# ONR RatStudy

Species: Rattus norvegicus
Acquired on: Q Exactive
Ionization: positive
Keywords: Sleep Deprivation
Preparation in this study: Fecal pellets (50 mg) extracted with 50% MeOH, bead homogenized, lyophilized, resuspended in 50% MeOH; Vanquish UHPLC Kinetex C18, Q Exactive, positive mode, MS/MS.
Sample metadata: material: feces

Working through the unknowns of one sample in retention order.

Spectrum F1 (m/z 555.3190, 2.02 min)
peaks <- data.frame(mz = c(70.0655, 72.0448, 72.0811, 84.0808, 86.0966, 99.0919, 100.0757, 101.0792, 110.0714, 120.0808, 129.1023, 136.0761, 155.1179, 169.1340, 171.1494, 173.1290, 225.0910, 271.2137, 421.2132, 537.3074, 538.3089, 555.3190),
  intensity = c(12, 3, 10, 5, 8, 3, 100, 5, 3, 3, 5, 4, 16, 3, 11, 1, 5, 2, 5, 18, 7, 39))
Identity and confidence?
Best ion formula, uncertain: C30H43N4O6+. This scan alone may not settle the call.
Annotated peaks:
70.0655: C4H8N+
72.0811: C4H10N+
84.0808: C5H10N+
86.0966: C5H12N+
100.0757: C5H10NO+
129.1023: C6H13N2O+
155.1179: C8H15N2O+
171.1494: C9H19N2O+
225.0910: C15H13O2+
421.2132: C25H29N2O4+
537.3074: C30H41N4O5+ (H2O lost)
555.3190: precursor

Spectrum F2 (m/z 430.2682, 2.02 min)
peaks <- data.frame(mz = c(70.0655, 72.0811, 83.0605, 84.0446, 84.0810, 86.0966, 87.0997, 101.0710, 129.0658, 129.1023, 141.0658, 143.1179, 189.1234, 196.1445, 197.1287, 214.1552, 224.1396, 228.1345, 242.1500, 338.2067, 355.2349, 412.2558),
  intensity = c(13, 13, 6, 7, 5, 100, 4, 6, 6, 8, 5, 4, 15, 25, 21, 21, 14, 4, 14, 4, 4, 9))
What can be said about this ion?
Ion C19H36N5O6+, likely [M+H]+ of C19H35N5O6; structure open.
Annotated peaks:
70.0655: C4H8N+
72.0811: C4H10N+
83.0605: C4H7N2+
84.0446: C4H6NO+
84.0810: C5H10N+
86.0966: C5H12N+
101.0710: C4H9N2O+
129.0658: C5H9N2O2+
129.1023: C6H13N2O+
141.0658: C6H9N2O2+
189.1234: C8H17N2O3+
196.1445: C10H18N3O+
197.1287: C10H17N2O2+
214.1552: C10H20N3O2+
224.1396: C11H18N3O2+
242.1500: C11H20N3O3+
355.2349: C17H31N4O4+ (C2H5NO2 lost)
412.2558: C19H34N5O5+ (H2O lost)
Structure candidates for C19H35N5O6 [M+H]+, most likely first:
CC(C)CC(NC(=O)C(N)CCC(N)=O)C(=O)NC(CC(C)C)C(=O)NCC(=O)O: 17%
something else: 83%

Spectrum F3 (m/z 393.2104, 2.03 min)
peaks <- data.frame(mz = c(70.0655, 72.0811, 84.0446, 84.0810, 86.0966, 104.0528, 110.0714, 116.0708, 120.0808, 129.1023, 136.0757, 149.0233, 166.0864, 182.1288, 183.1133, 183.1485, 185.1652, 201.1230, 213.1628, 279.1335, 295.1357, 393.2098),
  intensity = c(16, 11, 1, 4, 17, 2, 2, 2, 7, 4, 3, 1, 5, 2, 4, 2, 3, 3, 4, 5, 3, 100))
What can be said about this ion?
Best ion formula, uncertain: C17H30N4NaO5+. The call may need more than this one scan.
Annotated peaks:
70.0655: C4H8N+
72.0811: C4H10N+
84.0446: C4H6NO+
84.0810: C5H10N+
86.0966: C5H12N+
110.0714: C5H8N3+
116.0708: C5H10NO2+
120.0808: C8H10N+
129.1023: C6H13N2O+
136.0757: C8H10NO+
149.0233: C8H5O3+
166.0864: C9H12NO2+
182.1288: C9H16N3O+
183.1485: C10H19N2O+
185.1652: C10H21N2O+
201.1230: C9H17N2O3+
393.2098: precursor

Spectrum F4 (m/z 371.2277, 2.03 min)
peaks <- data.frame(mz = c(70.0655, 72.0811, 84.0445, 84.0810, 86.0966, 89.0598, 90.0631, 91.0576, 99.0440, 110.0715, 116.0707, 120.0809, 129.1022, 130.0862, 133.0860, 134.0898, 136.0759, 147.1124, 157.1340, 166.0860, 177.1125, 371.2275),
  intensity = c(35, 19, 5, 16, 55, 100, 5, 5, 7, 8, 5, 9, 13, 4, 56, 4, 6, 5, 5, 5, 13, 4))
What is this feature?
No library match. No formula scored well. Fragments with one fitting formula: 120.0809 C8H10N+, 89.0598 C4H9O2+, 86.0966 C5H12N+, 84.0810 C5H10N+, 84.0445 C4H6NO+, 72.0811 C4H10N+, 70.0655 C4H8N+. Commonly read as 89.0598 (polyethylene glycol unit), 86.0966 (leucine or isoleucine immonium), 84.0810 (lysine or pipecolate immonium), though other structures fit.

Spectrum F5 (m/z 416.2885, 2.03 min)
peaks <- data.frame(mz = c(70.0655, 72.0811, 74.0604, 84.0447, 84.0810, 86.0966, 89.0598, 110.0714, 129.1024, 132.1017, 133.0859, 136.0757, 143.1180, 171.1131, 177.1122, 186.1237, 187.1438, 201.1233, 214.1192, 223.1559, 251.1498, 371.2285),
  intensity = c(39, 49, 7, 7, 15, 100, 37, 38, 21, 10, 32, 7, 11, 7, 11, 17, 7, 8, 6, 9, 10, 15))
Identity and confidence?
Best ion formula, uncertain: C18H42NO9+. This scan alone may not settle the call.
Annotated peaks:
89.0598: C4H9O2+
133.0859: C6H13O3+
177.1122: C8H17O4+
371.2285: C16H35O9+ (C2H7N lost)

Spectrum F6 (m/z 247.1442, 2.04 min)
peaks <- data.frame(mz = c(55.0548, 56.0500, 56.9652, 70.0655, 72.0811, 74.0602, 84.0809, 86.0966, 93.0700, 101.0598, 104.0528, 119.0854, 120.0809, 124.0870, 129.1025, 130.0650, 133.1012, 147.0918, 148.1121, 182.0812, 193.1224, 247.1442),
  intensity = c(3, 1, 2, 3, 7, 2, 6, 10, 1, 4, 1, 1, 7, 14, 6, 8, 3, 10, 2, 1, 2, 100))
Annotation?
The ion is C14H19N2O2+.
Annotated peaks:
55.0548: C4H7+
56.0500: C3H6N+
70.0655: C4H8N+
72.0811: C4H10N+
74.0602: C3H8NO+
84.0809: C5H10N+
86.0966: C5H12N+
93.0700: C7H9+
101.0598: C5H9O2+
119.0854: C9H11+
120.0809: C8H10N+
129.1025: C6H13N2O+
130.0650: C9H8N+
133.1012: C10H13+
147.0918: C9H11N2+
148.1121: C10H14N+ (C4H5NO2 lost)
193.1224: C12H17O2+ (C2H2N2 lost)
247.1442: precursor

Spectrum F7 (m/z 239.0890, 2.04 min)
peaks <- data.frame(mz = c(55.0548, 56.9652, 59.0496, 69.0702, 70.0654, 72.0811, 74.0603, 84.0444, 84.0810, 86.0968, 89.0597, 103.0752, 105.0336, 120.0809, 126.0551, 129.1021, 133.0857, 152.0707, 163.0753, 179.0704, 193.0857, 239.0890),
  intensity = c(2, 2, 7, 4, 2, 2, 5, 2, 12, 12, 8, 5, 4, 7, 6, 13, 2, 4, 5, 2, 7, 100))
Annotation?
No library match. No formula scored well. Fragments with one fitting formula: 120.0809 C8H10N+, 89.0597 C4H9O2+, 86.0968 C5H12N+, 84.0810 C5H10N+, 84.0444 C4H6NO+, 74.0603 C3H8NO+, 72.0811 C4H10N+, 70.0654 C4H8N+, 69.0702 C5H9+, 59.0496 C3H7O+, 55.0548 C4H7+. Commonly read as 120.0809 (phenylalanine immonium), 89.0597 (polyethylene glycol unit), 86.0968 (leucine or isoleucine immonium), though other structures fit.

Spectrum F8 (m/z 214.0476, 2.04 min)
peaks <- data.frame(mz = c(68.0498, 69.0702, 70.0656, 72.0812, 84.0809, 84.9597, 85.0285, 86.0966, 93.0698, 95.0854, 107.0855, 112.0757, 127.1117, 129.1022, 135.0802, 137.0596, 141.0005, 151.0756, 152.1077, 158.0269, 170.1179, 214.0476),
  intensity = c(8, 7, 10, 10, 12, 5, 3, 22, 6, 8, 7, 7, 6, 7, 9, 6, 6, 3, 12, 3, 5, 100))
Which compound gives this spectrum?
Best ion formula, uncertain: C7H13KNO4+.
Annotated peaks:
68.0498: C4H6N+
69.0702: C5H9+
70.0656: C4H8N+
72.0812: C4H10N+
84.0809: C5H10N+
85.0285: C4H5O2+
86.0966: C5H12N+
93.0698: C7H9+
95.0854: C7H11+
112.0757: C6H10NO+
214.0476: precursor

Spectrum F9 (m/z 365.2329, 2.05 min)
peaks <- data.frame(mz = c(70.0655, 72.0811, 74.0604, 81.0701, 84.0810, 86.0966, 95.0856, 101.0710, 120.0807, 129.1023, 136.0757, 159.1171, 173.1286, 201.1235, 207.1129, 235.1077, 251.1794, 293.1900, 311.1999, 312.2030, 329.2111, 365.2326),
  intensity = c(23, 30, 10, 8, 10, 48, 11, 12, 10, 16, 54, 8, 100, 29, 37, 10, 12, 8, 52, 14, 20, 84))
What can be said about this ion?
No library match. No formula scored well. Precursor loses 2 H2O to 329.2111, 3 H2O to 311.1999. Fragments with one fitting formula: 159.1171 C12H15+, 120.0807 C8H10N+, 101.0710 C4H9N2O+, 95.0856 C7H11+, 86.0966 C5H12N+, 84.0810 C5H10N+, 81.0701 C6H9+, 74.0604 C3H8NO+, 72.0811 C4H10N+, 70.0655 C4H8N+. Commonly read as 86.0966 (leucine or isoleucine immonium), 70.0655 (proline immonium), though other structures fit.

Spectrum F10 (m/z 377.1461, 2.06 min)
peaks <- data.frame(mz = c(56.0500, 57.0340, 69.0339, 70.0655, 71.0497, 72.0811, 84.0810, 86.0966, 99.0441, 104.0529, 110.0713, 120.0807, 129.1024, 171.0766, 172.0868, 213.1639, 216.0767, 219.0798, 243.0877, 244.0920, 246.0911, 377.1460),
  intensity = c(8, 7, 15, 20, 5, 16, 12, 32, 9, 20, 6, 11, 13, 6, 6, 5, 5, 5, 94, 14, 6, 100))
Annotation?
Likely Riboflavin, Cc1cc2nc3c(=O)[nH]c(=O)nc-3n(CC(O)C(O)C(O)CO)c2cc1C (C17H20N4O6, [M+H]+).
Annotated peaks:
56.0500: C3H6N+
57.0340: C3H5O+
69.0339: C4H5O+
70.0655: C4H8N+
71.0497: C4H7O+
72.0811: C4H10N+
84.0810: C5H10N+
86.0966: C5H12N+
99.0441: C5H7O2+
110.0713: C5H8N3+
120.0807: C8H10N+
129.1024: C6H13N2O+
171.0766: C7H11N2O3+
172.0868: C10H10N3+
216.0767: C11H10N3O2+
377.1460: precursor
Structure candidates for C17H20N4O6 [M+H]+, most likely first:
Riboflavin, Cc1cc2nc3c(=O)[nH]c(=O)nc-3n(CC(O)C(O)C(O)CO)c2cc1C: 86%
something else: 14%

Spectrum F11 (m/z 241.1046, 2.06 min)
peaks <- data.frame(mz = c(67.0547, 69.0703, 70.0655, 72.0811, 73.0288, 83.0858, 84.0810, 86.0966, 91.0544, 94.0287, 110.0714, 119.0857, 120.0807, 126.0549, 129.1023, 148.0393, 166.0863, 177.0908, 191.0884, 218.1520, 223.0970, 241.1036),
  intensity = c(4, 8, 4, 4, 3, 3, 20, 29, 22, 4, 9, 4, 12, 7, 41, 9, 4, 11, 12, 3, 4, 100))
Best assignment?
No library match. No formula scored well. Fragments with one fitting formula: 120.0807 C8H10N+, 91.0544 C7H7+, 86.0966 C5H12N+, 84.0810 C5H10N+, 83.0858 C6H11+, 73.0288 C3H5O2+, 72.0811 C4H10N+, 70.0655 C4H8N+, 69.0703 C5H9+, 67.0547 C5H7+. Commonly read as 120.0807 (phenylalanine immonium), 91.0544 (benzyl or tropylium), 86.0966 (leucine or isoleucine immonium), though other structures fit.

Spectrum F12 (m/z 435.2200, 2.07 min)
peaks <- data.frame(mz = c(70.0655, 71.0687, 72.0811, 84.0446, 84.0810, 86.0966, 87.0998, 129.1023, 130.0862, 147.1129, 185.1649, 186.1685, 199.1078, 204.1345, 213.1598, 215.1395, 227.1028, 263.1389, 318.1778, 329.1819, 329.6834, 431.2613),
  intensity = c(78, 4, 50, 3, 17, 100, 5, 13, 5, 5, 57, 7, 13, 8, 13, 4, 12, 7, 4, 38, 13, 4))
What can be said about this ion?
Best ion formula, uncertain: C19H32N4NaO6+. Another ion of the same compound would help confirm this.
Annotated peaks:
70.0655: C4H8N+
72.0811: C4H10N+
84.0810: C5H10N+
86.0966: C5H12N+
129.1023: C6H13N2O+
130.0862: C6H12NO2+
147.1129: C6H15N2O2+
185.1649: C10H21N2O+
199.1078: C9H15N2O3+
204.1345: C8H18N3O3+
213.1598: C11H21N2O2+
263.1389: C14H19N2O3+

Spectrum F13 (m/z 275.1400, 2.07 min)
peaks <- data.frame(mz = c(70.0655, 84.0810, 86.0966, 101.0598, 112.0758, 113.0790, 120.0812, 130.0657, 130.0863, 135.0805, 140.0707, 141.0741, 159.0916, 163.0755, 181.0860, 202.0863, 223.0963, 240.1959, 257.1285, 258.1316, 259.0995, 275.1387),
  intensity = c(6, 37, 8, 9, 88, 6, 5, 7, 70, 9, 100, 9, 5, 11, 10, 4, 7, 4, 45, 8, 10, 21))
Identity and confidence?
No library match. Formula candidates: C15H19N2O3+ (80% of fragment height). If right, neutral C15H18N2O3, [M+H]+. Under C15H19N2O3+: fragments: 257.1285 C15H17N2O2+, 202.0863 C12H12NO2+, 181.0860 C10H13O3+, 163.0755 C10H11O2+, 159.0916 C10H11N2+, 140.0707 C7H10NO2+, 135.0805 C9H11O+, 130.0863 C6H12NO2+, 130.0657 C9H8N+, 120.0812 C8H10N+, 112.0758 C6H10NO+, 101.0598 C5H9O2+, 86.0966 C5H12N+, 84.0810 C5H10N+, 70.0655 C4H8N+. Precursor loses H2O to 257.1285.

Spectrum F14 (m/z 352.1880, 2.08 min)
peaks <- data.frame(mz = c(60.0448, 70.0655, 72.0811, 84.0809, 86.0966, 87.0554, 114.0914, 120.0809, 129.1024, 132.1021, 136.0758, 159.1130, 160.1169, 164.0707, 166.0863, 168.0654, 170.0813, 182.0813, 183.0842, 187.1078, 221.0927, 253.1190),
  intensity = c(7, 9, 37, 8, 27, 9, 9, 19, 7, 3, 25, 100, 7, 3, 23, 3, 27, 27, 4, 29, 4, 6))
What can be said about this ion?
Tentatively Val-Ser-Phe, CC(C)C(N)C(=O)NC(CO)C(=O)NC(Cc1ccccc1)C(=O)O or a related isomer (C17H25N3O5, [M+H]+).
Annotated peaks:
60.0448: C2H6NO+
70.0655: C4H8N+
72.0811: C4H10N+
84.0809: C5H10N+
86.0966: C5H12N+
87.0554: C3H7N2O+
114.0914: C6H12NO+
120.0809: C8H10N+
129.1024: C6H13N2O+
136.0758: C8H10NO+
159.1130: C7H15N2O2+
166.0863: C9H12NO2+
170.0813: C8H12NO3+
182.0813: C9H12NO3+
187.1078: C8H15N2O3+
253.1190: C12H17N2O4+ (C5H9NO lost)
Structure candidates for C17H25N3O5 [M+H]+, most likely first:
Val-Ser-Phe, CC(C)C(N)C(=O)NC(CO)C(=O)NC(Cc1ccccc1)C(=O)O: 68%
Ser-Val-Phe, CC(C)C(NC(=O)C(N)CO)C(=O)NC(Cc1ccccc1)C(=O)O: 4%
something else: 28%

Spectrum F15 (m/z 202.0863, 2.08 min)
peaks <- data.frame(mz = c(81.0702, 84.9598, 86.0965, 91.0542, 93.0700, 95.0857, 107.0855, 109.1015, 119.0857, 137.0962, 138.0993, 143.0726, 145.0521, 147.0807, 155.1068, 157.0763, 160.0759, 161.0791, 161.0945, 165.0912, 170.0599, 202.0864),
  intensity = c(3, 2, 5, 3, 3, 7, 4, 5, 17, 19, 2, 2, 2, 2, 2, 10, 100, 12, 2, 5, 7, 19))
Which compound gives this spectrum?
Best ion formula, uncertain: C12H12NO2+. This scan alone may not settle the call.
Annotated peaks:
119.0857: C9H11+ (C3HNO2 lost)
160.0759: C10H10NO+ (C2H2O lost)
170.0599: C11H8NO+ (CH4O lost)
202.0864: precursor

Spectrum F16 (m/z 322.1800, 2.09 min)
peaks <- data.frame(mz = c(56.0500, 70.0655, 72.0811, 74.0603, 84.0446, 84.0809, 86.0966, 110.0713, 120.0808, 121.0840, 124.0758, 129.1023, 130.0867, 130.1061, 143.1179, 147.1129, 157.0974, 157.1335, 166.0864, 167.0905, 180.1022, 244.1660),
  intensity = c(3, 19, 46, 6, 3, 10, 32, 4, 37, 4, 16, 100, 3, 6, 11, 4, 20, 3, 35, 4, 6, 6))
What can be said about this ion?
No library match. Formula candidates: C13H28N3O4S+ (97% of fragment height). Fragments with one fitting formula: 120.0808 C8H10N+, 86.0966 C5H12N+, 84.0809 C5H10N+, 74.0603 C3H8NO+, 72.0811 C4H10N+, 70.0655 C4H8N+. Commonly read as 120.0808 (phenylalanine immonium), 86.0966 (leucine or isoleucine immonium), 70.0655 (proline immonium), though other structures fit.

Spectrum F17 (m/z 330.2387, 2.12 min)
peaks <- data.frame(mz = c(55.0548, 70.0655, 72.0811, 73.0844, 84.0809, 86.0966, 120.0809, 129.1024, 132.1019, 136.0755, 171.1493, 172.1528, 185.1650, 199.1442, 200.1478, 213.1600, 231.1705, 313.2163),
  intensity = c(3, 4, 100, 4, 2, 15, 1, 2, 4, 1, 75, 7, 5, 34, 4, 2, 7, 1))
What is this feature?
Ion C16H32N3O4+, likely [M+H]+ of C16H31N3O4; structure open.
Annotated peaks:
72.0811: C4H10N+
86.0966: C5H12N+
171.1493: C9H19N2O+
185.1650: C10H21N2O+
199.1442: C10H19N2O2+
231.1705: C11H23N2O3+ (C5H9NO lost)
Structure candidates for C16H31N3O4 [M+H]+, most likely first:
Val-Val-Leu, CC(C)CC(NC(=O)C(NC(=O)C(N)C(C)C)C(C)C)C(=O)O: 29%
Val-Val-Ile, CCC(C)C(NC(=O)C(NC(=O)C(N)C(C)C)C(C)C)C(=O)O: 18%
something else: 53%

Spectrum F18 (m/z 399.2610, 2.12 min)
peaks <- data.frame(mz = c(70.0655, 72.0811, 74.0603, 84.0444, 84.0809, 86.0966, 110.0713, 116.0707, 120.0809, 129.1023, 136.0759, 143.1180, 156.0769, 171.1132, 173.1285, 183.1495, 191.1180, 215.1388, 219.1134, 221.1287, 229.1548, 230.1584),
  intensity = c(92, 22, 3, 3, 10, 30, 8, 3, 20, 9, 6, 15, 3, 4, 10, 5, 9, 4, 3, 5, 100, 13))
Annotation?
Tentatively CCC(C)C(NC(=O)C1CCCN1C(=O)C(NC(=O)C(C)N)C(C)C)C(=O)O or a related isomer (C19H34N4O5, [M+H]+). Class: Polypeptides.
Annotated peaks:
70.0655: C4H8N+
72.0811: C4H10N+
84.0809: C5H10N+
86.0966: C5H12N+
110.0713: C5H8N3+
120.0809: C8H10N+
129.1023: C6H13N2O+
136.0759: C8H10NO+
143.1180: C7H15N2O+
171.1132: C8H15N2O2+
173.1285: C8H17N2O2+
183.1495: C10H19N2O+
191.1180: C11H15N2O+
221.1287: C12H17N2O2+
229.1548: C11H21N2O3+
Structure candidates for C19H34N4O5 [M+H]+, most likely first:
CCC(C)C(NC(=O)C1CCCN1C(=O)C(NC(=O)C(C)N)C(C)C)C(=O)O: 12%
CCC(C)C(NC(=O)C1CCCN1C(=O)C(C)NC(=O)C(N)C(C)C)C(=O)O (in silico): 4%
something else: 84%

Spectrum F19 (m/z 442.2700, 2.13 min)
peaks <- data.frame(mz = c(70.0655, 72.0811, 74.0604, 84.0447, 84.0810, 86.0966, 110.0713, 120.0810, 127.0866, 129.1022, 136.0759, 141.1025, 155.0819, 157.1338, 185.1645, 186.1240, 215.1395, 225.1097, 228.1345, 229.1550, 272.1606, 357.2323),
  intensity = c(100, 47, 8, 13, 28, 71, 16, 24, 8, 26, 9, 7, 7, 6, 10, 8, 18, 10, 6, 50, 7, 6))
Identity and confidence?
Ion C25H36N3O4+, likely [M+H]+ of C25H35N3O4; structure open. This scan alone may not settle the call.
Annotated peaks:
70.0655: C4H8N+
72.0811: C4H10N+
74.0604: C3H8NO+
84.0447: C4H6NO+
84.0810: C5H10N+
86.0966: C5H12N+
110.0713: C5H8N3+
120.0810: C8H10N+
127.0866: C6H11N2O+
129.1022: C6H13N2O+
136.0759: C8H10NO+
141.1025: C7H13N2O+
155.0819: C7H11N2O2+
157.1338: C8H17N2O+
185.1645: C10H21N2O+
186.1240: C8H16N3O2+
215.1395: C10H19N2O3+
228.1345: C10H18N3O3+
229.1550: C11H21N2O3+
272.1606: C12H22N3O4+
Structure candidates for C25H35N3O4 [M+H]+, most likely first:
NCCCCN(CCCNC(=O)CCc1ccc(O)cc1)C(=O)CCc1ccc(O)cc1 (in silico): 7%
O=C(CCc1ccc(O)cc1)NCCCCNCCCNC(=O)CCc1ccc(O)cc1 (in silico): 4%
something else: 89%

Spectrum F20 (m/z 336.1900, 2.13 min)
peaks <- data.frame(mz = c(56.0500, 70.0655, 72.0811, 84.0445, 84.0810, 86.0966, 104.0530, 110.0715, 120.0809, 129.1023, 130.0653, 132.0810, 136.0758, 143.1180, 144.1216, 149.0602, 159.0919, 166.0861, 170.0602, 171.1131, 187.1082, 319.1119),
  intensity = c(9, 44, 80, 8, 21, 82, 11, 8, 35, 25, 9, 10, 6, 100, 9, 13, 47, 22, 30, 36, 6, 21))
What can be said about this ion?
Tentatively Ala-Val-Phe, CC(N)C(=O)NC(C(=O)NC(Cc1ccccc1)C(=O)O)C(C)C or a related isomer (C17H25N3O4, [M+H]+). Class: Polypeptides.
Annotated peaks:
56.0500: C3H6N+
70.0655: C4H8N+
72.0811: C4H10N+
84.0445: C4H6NO+
84.0810: C5H10N+
86.0966: C5H12N+
110.0715: C5H8N3+
120.0809: C8H10N+
129.1023: C6H13N2O+
130.0653: C9H8N+
132.0810: C9H10N+
136.0758: C8H10NO+
143.1180: C7H15N2O+
149.0602: C9H9O2+
159.0919: C10H11N2+
166.0861: C9H12NO2+
170.0602: C11H8NO+
171.1131: C8H15N2O2+
187.1082: C8H15N2O3+
Structure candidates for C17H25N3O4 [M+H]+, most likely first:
Ala-Val-Phe, CC(N)C(=O)NC(C(=O)NC(Cc1ccccc1)C(=O)O)C(C)C: 24%
Val-Ala-Phe, CC(NC(=O)C(N)C(C)C)C(=O)NC(Cc1ccccc1)C(=O)O: 7%
something else: 69%

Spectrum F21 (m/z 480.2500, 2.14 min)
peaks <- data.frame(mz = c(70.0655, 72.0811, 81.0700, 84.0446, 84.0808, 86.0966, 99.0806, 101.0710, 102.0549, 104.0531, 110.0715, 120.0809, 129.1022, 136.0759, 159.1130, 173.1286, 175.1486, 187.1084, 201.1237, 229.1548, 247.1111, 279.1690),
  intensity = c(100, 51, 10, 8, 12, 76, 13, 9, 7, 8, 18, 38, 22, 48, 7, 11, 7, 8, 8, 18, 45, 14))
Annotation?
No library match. Formula candidates: C27H34N3O5+ (97% of fragment height). Fragments with one fitting formula: 120.0809 C8H10N+, 102.0549 C4H8NO2+, 101.0710 C4H9N2O+, 86.0966 C5H12N+, 84.0808 C5H10N+, 84.0446 C4H6NO+, 81.0700 C6H9+, 72.0811 C4H10N+, 70.0655 C4H8N+. Commonly read as 120.0809 (phenylalanine immonium), 86.0966 (leucine or isoleucine immonium), 70.0655 (proline immonium), though other structures fit.

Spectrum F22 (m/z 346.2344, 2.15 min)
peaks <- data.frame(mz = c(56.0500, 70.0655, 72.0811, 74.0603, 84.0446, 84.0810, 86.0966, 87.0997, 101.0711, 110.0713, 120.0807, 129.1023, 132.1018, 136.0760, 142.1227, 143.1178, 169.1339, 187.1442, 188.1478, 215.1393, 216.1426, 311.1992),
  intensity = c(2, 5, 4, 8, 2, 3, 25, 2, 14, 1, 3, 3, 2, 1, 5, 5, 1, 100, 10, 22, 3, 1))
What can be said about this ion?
Tentatively Thr-Leu-Ile, CCC(C)C(NC(=O)C(CC(C)C)NC(=O)C(N)C(C)O)C(=O)O or a related isomer (C16H31N3O5, [M+H]+).
Annotated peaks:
70.0655: C4H8N+
72.0811: C4H10N+
74.0603: C3H8NO+
86.0966: C5H12N+
101.0711: C4H9N2O+
142.1227: C8H16NO+
143.1178: C7H15N2O+
187.1442: C9H19N2O2+
215.1393: C10H19N2O3+
Structure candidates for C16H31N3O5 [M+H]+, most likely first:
Thr-Ile-Ile, CCC(C)C(NC(=O)C(NC(=O)C(N)C(C)O)C(C)CC)C(=O)O: 13%
Thr-Ile-Leu, CCC(C)C(NC(=O)C(N)C(C)O)C(=O)NC(CC(C)C)C(=O)O: 7%
Thr-Leu-Ile, CCC(C)C(NC(=O)C(CC(C)C)NC(=O)C(N)C(C)O)C(=O)O: 5%
something else: 75%
